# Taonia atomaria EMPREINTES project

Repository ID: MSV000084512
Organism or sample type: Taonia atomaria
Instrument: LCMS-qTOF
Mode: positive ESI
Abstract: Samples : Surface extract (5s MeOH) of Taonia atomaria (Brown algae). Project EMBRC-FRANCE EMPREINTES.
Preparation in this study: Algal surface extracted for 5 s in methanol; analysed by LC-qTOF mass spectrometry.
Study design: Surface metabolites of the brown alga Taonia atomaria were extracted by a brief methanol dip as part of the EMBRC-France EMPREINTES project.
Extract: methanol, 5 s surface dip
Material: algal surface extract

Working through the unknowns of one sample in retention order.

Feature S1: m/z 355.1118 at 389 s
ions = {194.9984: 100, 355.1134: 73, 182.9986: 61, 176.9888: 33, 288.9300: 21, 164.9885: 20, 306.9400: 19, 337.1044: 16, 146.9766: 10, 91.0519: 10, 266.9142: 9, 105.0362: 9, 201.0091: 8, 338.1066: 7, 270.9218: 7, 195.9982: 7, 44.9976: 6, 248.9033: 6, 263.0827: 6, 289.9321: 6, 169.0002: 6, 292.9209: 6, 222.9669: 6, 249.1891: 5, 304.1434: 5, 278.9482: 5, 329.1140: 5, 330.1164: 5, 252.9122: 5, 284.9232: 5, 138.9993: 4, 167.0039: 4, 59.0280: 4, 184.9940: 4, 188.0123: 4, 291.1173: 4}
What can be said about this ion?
Best ion formula, uncertain: C18H20NaO6+. A better scan would help confirm this. Much of the strong signal is not assigned to this ion.

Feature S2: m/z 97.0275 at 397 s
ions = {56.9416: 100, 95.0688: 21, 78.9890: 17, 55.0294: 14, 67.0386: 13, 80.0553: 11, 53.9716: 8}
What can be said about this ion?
Best ion formula, uncertain: C5H5O2+.

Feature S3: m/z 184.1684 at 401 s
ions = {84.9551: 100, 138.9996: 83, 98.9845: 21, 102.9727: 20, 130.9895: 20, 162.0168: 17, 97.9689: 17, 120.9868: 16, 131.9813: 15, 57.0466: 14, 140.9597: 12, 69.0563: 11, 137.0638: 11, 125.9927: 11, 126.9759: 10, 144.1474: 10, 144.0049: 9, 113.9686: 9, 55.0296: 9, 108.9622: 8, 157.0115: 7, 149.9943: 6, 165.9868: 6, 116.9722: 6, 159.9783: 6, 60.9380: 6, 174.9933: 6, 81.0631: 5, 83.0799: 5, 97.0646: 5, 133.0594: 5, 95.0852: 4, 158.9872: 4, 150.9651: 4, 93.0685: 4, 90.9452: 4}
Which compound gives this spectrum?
Best ion formula, uncertain: C11H22NO+. A better scan would help confirm this. Much of the strong signal is not assigned to this ion.

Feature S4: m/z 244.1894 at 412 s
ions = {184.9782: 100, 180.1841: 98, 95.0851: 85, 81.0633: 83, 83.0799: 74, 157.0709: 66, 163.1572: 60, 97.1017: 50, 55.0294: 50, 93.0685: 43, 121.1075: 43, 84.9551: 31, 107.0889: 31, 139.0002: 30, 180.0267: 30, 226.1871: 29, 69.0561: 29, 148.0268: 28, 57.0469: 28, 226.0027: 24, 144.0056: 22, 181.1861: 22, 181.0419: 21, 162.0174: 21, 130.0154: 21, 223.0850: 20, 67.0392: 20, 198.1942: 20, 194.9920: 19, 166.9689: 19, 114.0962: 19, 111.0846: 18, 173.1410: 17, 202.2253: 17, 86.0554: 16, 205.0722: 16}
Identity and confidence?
Best ion formula, uncertain: C13H26NO3+. Much of the strong signal is not assigned to this ion.

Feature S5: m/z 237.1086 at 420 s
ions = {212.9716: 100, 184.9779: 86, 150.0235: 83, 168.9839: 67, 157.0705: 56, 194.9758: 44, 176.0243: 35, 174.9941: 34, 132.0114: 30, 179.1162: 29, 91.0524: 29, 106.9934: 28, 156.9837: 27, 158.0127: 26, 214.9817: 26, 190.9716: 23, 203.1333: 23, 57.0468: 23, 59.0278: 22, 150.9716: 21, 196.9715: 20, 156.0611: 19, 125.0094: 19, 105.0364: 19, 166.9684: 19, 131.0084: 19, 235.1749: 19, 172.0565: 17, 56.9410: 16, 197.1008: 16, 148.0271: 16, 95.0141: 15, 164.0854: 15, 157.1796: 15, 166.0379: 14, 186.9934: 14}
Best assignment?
Precursor loses C6H10O4 to 91.0524, C6H12O6 to 57.0468. No confident formula. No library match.

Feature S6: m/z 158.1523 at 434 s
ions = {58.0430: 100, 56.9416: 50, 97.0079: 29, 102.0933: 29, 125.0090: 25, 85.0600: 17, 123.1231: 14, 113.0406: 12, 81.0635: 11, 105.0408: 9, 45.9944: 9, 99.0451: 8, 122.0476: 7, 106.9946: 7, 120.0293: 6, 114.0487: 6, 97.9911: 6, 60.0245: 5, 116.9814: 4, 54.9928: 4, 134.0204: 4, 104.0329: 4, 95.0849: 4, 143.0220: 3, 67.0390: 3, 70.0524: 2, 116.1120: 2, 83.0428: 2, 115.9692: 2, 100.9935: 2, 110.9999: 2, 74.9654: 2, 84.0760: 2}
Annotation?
Best ion formula, uncertain: C9H20NO+. A better scan would help confirm this. Much of the strong signal is not assigned to this ion.

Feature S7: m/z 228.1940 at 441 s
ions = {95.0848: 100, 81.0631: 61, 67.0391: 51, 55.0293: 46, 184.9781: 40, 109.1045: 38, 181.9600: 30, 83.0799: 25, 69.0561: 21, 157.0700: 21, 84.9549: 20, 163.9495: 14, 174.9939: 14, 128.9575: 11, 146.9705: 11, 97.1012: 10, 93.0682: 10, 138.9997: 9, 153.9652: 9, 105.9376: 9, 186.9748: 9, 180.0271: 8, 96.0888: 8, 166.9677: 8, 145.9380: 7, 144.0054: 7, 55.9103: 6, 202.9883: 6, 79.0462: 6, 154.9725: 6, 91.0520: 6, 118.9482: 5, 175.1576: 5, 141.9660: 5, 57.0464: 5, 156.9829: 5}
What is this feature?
Best ion formula, uncertain: C13H26NO2+. Much of the strong signal is not assigned to this ion.

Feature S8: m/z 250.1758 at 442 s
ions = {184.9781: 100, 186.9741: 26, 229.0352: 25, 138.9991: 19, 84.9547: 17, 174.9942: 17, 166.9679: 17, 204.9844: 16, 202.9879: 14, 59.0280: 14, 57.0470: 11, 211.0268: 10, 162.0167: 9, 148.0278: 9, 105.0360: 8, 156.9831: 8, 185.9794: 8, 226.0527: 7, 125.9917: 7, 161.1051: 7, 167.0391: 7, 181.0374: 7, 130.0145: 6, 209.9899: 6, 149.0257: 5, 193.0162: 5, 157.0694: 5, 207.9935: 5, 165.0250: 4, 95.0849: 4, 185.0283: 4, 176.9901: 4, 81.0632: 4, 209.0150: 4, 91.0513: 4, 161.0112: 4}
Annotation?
Best ion formula, uncertain: C13H25NNaO2+. Another ion of the same compound would help confirm this. Much of the strong signal is not assigned to this ion.

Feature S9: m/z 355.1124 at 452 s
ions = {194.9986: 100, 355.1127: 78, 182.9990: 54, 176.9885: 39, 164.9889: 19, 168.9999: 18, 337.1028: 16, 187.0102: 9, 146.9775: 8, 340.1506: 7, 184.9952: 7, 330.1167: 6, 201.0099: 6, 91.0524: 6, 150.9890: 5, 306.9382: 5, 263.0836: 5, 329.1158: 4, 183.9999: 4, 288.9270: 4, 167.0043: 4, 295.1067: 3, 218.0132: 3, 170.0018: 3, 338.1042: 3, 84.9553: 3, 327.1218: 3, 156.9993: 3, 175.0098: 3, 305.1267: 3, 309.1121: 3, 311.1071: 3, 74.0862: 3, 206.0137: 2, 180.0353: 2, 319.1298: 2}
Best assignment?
Best ion formula, uncertain: C18H20NaO6+. A better scan would help confirm this. Much of the strong signal is not assigned to this ion.

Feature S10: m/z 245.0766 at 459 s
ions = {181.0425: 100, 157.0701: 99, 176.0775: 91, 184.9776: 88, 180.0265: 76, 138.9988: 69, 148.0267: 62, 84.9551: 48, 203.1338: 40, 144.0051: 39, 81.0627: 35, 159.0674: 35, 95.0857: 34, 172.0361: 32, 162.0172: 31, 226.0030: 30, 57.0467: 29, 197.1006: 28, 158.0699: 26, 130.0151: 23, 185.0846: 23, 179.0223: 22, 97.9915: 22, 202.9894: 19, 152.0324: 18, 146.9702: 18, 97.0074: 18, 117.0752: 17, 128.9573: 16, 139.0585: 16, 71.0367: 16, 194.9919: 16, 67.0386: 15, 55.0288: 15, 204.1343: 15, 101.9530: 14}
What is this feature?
Best ion formula, uncertain: C12H14NaO4+. A better scan would help confirm this. Much of the strong signal is not assigned to this ion.

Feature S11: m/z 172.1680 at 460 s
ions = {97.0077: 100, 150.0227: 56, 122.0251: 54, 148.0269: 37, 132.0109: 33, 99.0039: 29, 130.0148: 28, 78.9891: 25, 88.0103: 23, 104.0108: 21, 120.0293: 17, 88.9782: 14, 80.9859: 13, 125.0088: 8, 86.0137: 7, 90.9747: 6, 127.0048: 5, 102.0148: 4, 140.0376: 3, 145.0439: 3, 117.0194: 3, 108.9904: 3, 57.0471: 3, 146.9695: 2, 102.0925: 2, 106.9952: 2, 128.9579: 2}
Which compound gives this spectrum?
Best ion formula, uncertain: C10H22NO+. Much of the strong signal is not assigned to this ion.

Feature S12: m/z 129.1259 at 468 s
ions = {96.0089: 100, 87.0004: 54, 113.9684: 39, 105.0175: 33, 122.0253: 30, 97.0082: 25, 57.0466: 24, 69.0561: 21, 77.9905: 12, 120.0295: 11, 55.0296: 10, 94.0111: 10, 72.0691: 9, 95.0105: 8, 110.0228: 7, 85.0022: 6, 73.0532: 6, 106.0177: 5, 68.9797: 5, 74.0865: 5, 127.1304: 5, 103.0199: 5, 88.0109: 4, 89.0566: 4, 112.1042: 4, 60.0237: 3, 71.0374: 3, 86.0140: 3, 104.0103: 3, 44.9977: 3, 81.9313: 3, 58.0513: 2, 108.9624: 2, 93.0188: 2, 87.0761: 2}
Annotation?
No confident formula. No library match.

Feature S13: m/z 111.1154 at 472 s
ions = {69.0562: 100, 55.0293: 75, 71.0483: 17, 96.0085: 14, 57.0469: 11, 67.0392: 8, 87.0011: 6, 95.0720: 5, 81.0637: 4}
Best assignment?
The ion is C8H15+. A better scan would help confirm this. Much of the strong signal is not assigned to this ion.

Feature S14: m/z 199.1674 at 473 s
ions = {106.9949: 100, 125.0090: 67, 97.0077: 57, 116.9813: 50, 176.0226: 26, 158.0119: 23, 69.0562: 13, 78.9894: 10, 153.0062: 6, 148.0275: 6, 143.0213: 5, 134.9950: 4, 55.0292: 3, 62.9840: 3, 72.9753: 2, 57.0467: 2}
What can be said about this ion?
Best ion formula, uncertain: C12H23O2+. A better scan would help confirm this. Much of the strong signal is not assigned to this ion.

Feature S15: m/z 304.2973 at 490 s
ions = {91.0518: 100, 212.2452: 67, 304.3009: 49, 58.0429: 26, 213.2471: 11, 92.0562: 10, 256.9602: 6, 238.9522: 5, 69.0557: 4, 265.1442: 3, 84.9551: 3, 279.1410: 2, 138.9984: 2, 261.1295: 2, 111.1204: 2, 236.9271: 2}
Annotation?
Best ion formula, uncertain: C21H38N+. A better scan would help confirm this. Much of the strong signal is not assigned to this ion.

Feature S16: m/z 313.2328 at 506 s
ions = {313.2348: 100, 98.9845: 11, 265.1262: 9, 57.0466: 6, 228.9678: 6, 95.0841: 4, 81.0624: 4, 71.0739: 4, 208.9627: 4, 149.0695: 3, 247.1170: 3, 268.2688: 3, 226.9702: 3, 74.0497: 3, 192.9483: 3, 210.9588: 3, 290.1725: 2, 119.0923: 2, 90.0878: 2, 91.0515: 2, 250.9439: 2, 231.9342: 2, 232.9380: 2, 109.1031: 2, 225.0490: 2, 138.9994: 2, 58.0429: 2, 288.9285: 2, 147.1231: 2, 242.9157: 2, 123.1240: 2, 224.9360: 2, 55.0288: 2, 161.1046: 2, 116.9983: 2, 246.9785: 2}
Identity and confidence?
By mass alone: 147.1231 C5H15N4O+, 55.0288 C2H3N2+. No confident formula. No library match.
